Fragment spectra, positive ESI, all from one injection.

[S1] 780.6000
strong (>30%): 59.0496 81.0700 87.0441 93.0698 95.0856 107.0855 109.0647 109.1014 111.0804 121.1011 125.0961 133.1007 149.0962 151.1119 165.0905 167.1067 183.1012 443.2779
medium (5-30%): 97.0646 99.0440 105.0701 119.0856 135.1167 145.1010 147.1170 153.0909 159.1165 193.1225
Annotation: Low-mass fragments fit 159.1165 C12H15+, 147.1170 C11H15+, 145.1010 C11H13+, 119.0856 C9H11+, 109.1014 C8H13+, 107.0855 C8H11+, 105.0701 C8H9+, 95.0856 C7H11+, 93.0698 C7H9+, 87.0441 C4H7O2+, 81.0700 C6H9+, 59.0496 C3H7O+. It comes off at 6.9 min.

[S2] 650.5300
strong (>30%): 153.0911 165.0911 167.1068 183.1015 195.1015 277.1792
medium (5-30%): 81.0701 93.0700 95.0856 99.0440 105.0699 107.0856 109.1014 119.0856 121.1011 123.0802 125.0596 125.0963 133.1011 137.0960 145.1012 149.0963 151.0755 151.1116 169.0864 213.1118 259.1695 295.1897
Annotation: Ranked ion formulas (unconfirmed): C34H72N3O8+ (100% of fragment height). Low-mass fragments fit 145.1012 C11H13+, 119.0856 C9H11+, 109.1014 C8H13+, 107.0856 C8H11+, 105.0699 C8H9+, 95.0856 C7H11+, 93.0700 C7H9+, 81.0701 C6H9+. It comes off at 6.9 min.

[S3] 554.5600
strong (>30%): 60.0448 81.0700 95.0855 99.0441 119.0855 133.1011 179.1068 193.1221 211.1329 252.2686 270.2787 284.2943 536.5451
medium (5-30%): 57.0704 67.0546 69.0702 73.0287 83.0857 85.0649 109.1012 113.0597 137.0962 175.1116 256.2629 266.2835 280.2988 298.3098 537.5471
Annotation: Tentative composition C34H72N3O2+. This ion alone may not settle the call. It comes off at 7.0 min.
Fragment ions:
  57.0704 = C4H9+
  60.0448 = C2H6NO+
  67.0546 = C5H7+
  69.0702 = C5H9+
  73.0287 = C3H5O2+
  81.0700 = C6H9+
  83.0857 = C6H11+
  85.0649 = C5H9O+
  95.0855 = C7H11+
  99.0441 = C5H7O2+
  109.1012 = C8H13+
  113.0597 = C6H9O2+
  119.0855 = C9H11+
  137.0962 = C9H13O+
  175.1116 = C12H15O+
  179.1068 = C11H15O2+
  193.1221 = C12H17O2+
  252.2686 = C17H34N+
  256.2629 = C16H34NO+
  266.2835 = C18H36N+
  270.2787 = C17H36NO+
  280.2988 = C19H38N+
  284.2943 = C18H38NO+
  298.3098 = C19H40NO+

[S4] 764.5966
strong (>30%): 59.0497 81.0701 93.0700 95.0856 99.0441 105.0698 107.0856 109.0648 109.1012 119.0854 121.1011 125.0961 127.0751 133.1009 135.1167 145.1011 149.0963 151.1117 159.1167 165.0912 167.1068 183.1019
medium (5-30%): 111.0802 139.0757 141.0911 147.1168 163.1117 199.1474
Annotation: Low-mass fragments fit 159.1167 C12H15+, 147.1168 C11H15+, 145.1011 C11H13+, 119.0854 C9H11+, 109.1012 C8H13+, 107.0856 C8H11+, 105.0698 C8H9+, 95.0856 C7H11+, 93.0700 C7H9+, 81.0701 C6H9+, 59.0497 C3H7O+. It comes off at 7.0 min.

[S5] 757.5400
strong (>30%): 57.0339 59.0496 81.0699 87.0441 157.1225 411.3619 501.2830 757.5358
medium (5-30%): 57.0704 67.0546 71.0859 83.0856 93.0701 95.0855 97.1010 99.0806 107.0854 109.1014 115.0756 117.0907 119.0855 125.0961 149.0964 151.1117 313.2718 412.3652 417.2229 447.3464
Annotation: Low-mass fragments fit 119.0855 C9H11+, 109.1014 C8H13+, 107.0854 C8H11+, 97.1010 C7H13+, 95.0855 C7H11+, 93.0701 C7H9+, 87.0441 C4H7O2+, 83.0856 C6H11+, 81.0699 C6H9+, 71.0859 C5H11+, 67.0546 C5H7+, 59.0496 C3H7O+, 57.0704 C4H9+, 57.0339 C3H5O+. It comes off at 7.0 min.

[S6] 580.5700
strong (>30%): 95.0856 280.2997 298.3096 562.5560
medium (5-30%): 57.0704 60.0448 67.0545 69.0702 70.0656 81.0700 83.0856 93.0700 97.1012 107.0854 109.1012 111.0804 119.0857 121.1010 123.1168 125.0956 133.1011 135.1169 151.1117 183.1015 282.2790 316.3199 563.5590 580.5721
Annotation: A weak lead: Cer 37:1;O2, C37H73NO3, [M+H]+. It comes off at 7.0 min.
Fragment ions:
  57.0704 = C4H9+
  60.0448 = C2H6NO+
  67.0545 = C5H7+
  69.0702 = C5H9+
  70.0656 = C4H8N+
  81.0700 = C6H9+
  83.0856 = C6H11+
  93.0700 = C7H9+
  95.0856 = C7H11+
  97.1012 = C7H13+
  107.0854 = C8H11+
  109.1012 = C8H13+
  111.0804 = C7H11O+
  119.0857 = C9H11+
  123.1168 = C9H15+
  151.1117 = C10H15O+
  183.1015 = C10H15O3+
  280.2997 = C19H38N+
  282.2790 = C18H36NO+
  298.3096 = C19H40NO+
  316.3199 = C19H42NO2+
  562.5560 = C37H72NO2+ (H2O lost)
  580.5721 = C37H74NO3+ (precursor)

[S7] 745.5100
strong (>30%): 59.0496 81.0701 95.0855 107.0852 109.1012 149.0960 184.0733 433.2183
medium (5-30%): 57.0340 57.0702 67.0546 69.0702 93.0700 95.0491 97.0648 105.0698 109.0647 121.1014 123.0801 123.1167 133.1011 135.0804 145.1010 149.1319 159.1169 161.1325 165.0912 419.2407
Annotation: Low-mass fragments fit 161.1325 C12H17+, 159.1169 C12H15+, 149.1319 C11H17+, 145.1010 C11H13+, 123.1167 C9H15+, 109.1012 C8H13+, 107.0852 C8H11+, 105.0698 C8H9+, 95.0855 C7H11+, 93.0700 C7H9+, 81.0701 C6H9+, 69.0702 C5H9+, 67.0546 C5H7+, 59.0496 C3H7O+, 57.0702 C4H9+, 57.0340 C3H5O+. It comes off at 7.0 min.

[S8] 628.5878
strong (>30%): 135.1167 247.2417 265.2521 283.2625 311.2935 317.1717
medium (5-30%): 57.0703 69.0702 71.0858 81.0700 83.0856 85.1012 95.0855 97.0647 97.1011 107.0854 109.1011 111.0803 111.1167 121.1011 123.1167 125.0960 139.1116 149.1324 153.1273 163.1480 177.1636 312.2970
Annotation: Tentatively (18-ethoxy-18-oxooctadecan-7-yl) 12-hydroxyoctadecanoate, CCCCCCC(O)CCCCCCCCCCC(=O)OC(CCCCCC)CCCCCCCCCCC(=O)OCC or a related isomer (C38H74O5, [M+NH4]+). It comes off at 7.0 min.
Chance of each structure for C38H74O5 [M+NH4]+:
  (18-ethoxy-18-oxooctadecan-7-yl) 12-hydroxyoctadecanoate, CCCCCCC(O)CCCCCCCCCCC(=O)OC(CCCCCC)CCCCCCCCCCC(=O)OCC, p=0.22
  other, p=0.78
Fragment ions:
  57.0703 = C4H9+
  69.0702 = C5H9+
  71.0858 = C5H11+
  81.0700 = C6H9+
  83.0856 = C6H11+
  85.1012 = C6H13+
  95.0855 = C7H11+
  97.0647 = C6H9O+
  97.1011 = C7H13+
  107.0854 = C8H11+
  109.1011 = C8H13+
  111.0803 = C7H11O+
  111.1167 = C8H15+
  123.1167 = C9H15+
  139.1116 = C9H15O+
  149.1324 = C11H17+
  153.1273 = C10H17O+
  163.1480 = C12H19+
  177.1636 = C13H21+
  247.2417 = C18H31+
  265.2521 = C18H33O+
  283.2625 = C18H35O2+
  311.2935 = C20H39O2+

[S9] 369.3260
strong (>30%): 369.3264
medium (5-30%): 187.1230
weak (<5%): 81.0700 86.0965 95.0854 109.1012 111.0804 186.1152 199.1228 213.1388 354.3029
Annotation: Tentative composition C25H41N2+. It comes off at 7.0 min.
Fragment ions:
  95.0854 = C7H11+
  109.1012 = C8H13+
  187.1230 = C12H15N2+ (C13H26 lost)
  199.1228 = C13H15N2+ (C12H26 lost)
  354.3029 = C24H38N2+•
  369.3264 = C25H41N2+ (precursor)

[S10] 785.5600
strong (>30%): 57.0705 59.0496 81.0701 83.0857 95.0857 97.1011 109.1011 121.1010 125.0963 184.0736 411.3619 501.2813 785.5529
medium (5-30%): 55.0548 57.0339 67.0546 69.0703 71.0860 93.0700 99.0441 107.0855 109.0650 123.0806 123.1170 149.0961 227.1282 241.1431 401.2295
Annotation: Low-mass fragments fit 123.1170 C9H15+, 109.1011 C8H13+, 107.0855 C8H11+, 97.1011 C7H13+, 95.0857 C7H11+, 93.0700 C7H9+, 83.0857 C6H11+, 81.0701 C6H9+, 71.0860 C5H11+, 69.0703 C5H9+, 67.0546 C5H7+, 59.0496 C3H7O+, 57.0705 C4H9+, 57.0339 C3H5O+, 55.0548 C4H7+. It comes off at 7.0 min.

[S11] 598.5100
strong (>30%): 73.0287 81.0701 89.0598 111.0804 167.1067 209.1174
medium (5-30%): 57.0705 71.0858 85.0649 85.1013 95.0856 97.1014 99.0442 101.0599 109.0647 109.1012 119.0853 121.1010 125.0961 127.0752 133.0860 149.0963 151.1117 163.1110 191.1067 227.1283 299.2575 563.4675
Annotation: Low-mass fragments fit 119.0853 C9H11+, 109.1012 C8H13+, 97.1014 C7H13+, 95.0856 C7H11+, 89.0598 C4H9O2+, 85.1013 C6H13+, 81.0701 C6H9+, 73.0287 C3H5O2+, 71.0858 C5H11+, 57.0705 C4H9+. Possible markers: 89.0598 (polyethylene glycol unit). It comes off at 7.0 min.

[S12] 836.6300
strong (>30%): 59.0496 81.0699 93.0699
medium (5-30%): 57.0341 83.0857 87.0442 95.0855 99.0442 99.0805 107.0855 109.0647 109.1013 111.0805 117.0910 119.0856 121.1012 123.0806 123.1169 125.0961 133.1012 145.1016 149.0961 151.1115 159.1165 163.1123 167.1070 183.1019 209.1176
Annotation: Low-mass fragments fit 163.1123 C11H15O+, 159.1165 C12H15+, 145.1016 C11H13+, 123.1169 C9H15+, 119.0856 C9H11+, 109.1013 C8H13+, 107.0855 C8H11+, 95.0855 C7H11+, 93.0699 C7H9+, 87.0442 C4H7O2+, 83.0857 C6H11+, 81.0699 C6H9+, 59.0496 C3H7O+, 57.0341 C3H5O+. It comes off at 7.0 min.

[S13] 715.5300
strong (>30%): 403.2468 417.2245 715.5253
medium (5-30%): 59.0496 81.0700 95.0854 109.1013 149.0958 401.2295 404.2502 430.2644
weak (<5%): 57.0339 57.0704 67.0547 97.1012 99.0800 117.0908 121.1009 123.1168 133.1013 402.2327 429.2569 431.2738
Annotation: Low-mass fragments fit 109.1013 C8H13+, 95.0854 C7H11+, 81.0700 C6H9+, 59.0496 C3H7O+. It comes off at 7.0 min.

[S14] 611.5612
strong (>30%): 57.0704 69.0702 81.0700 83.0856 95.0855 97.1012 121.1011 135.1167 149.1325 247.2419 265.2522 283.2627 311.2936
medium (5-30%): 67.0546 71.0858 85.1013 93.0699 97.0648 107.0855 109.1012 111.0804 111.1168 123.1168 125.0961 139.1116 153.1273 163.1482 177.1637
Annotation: Tentative composition C38H75O5+. This ion alone may not settle the call. It comes off at 7.0 min.
Fragment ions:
  57.0704 = C4H9+
  67.0546 = C5H7+
  69.0702 = C5H9+
  71.0858 = C5H11+
  81.0700 = C6H9+
  83.0856 = C6H11+
  85.1013 = C6H13+
  93.0699 = C7H9+
  95.0855 = C7H11+
  97.0648 = C6H9O+
  97.1012 = C7H13+
  107.0855 = C8H11+
  109.1012 = C8H13+
  111.0804 = C7H11O+
  111.1168 = C8H15+
  123.1168 = C9H15+
  139.1116 = C9H15O+
  149.1325 = C11H17+
  153.1273 = C10H17O+
  163.1482 = C12H19+
  177.1637 = C13H21+
  247.2419 = C18H31+
  265.2522 = C18H33O+
  283.2627 = C18H35O2+
  311.2936 = C20H39O2+

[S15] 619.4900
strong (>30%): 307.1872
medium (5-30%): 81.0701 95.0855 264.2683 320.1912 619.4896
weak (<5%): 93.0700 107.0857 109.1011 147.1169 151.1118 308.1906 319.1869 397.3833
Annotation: Tentative composition C36H68NaO6+. It comes off at 7.1 min.
Fragment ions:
  81.0701 = C6H9+
  95.0855 = C7H11+
  109.1011 = C8H13+
  307.1872 = C16H28NaO4+
  319.1869 = C17H28NaO4+
  619.4896 = C36H68NaO6+ (precursor)

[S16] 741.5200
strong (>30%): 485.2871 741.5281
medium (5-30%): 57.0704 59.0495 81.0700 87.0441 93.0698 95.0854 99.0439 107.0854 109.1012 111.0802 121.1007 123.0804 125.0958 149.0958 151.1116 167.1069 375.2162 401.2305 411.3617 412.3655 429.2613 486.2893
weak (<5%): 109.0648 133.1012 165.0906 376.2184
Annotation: Low-mass fragments fit 109.1012 C8H13+, 107.0854 C8H11+, 95.0854 C7H11+, 93.0698 C7H9+, 87.0441 C4H7O2+, 81.0700 C6H9+, 59.0495 C3H7O+, 57.0704 C4H9+. It comes off at 7.1 min.

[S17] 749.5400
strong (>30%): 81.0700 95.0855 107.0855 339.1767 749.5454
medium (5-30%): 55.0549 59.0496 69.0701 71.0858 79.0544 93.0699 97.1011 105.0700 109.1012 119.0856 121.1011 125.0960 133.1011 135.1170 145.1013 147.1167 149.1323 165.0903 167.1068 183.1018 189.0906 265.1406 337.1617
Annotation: Low-mass fragments fit 149.1323 C11H17+, 147.1167 C11H15+, 145.1013 C11H13+, 119.0856 C9H11+, 109.1012 C8H13+, 107.0855 C8H11+, 105.0700 C8H9+, 97.1011 C7H13+, 95.0855 C7H11+, 93.0699 C7H9+, 81.0700 C6H9+, 79.0544 C6H7+, 71.0858 C5H11+, 69.0701 C5H9+, 59.0496 C3H7O+, 55.0549 C4H7+. It comes off at 7.1 min.

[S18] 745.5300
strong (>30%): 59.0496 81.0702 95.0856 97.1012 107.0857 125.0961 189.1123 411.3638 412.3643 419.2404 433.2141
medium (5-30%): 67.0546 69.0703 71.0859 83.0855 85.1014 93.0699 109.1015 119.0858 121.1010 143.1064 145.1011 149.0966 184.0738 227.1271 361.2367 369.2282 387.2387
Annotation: Low-mass fragments fit 145.1011 C11H13+, 119.0858 C9H11+, 109.1015 C8H13+, 107.0857 C8H11+, 97.1012 C7H13+, 95.0856 C7H11+, 93.0699 C7H9+, 85.1014 C6H13+, 83.0855 C6H11+, 81.0702 C6H9+, 71.0859 C5H11+, 69.0703 C5H9+, 67.0546 C5H7+, 59.0496 C3H7O+. It comes off at 7.1 min.

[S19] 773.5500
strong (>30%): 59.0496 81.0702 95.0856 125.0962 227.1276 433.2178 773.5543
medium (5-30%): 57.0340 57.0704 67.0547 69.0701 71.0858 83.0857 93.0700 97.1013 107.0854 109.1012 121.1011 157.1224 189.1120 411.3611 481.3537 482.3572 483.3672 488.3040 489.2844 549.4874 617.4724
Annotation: Low-mass fragments fit 109.1012 C8H13+, 107.0854 C8H11+, 97.1013 C7H13+, 95.0856 C7H11+, 93.0700 C7H9+, 83.0857 C6H11+, 81.0702 C6H9+, 71.0858 C5H11+, 69.0701 C5H9+, 67.0547 C5H7+, 59.0496 C3H7O+, 57.0704 C4H9+, 57.0340 C3H5O+. It comes off at 7.1 min.

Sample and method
Source: Homo sapiens
MS platform: Q Exactive
Clinical group: healthy
Method: C18 positive ESI, Q Exactive
Extract: ethanol-water (9:1)
Material: feces
Dataset: Amerindians UrbanizationGradient
Accession: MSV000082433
